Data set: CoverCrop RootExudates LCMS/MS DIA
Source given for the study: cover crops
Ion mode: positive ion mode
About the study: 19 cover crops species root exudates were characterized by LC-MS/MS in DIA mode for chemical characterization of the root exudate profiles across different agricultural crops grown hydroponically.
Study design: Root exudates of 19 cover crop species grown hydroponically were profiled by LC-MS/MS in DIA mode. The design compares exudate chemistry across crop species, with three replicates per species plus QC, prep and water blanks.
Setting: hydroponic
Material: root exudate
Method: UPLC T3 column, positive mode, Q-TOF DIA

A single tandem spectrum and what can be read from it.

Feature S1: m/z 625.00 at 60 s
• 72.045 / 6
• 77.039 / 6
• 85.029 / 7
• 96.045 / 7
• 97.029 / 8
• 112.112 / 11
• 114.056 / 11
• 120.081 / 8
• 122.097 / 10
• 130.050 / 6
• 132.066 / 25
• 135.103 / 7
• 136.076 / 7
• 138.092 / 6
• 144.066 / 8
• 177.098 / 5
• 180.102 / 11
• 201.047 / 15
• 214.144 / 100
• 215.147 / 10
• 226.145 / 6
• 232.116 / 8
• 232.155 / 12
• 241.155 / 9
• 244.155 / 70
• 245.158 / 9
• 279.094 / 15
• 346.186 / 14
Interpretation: Reads as inorganic or metal-containing ion. This scan alone may not settle the call.
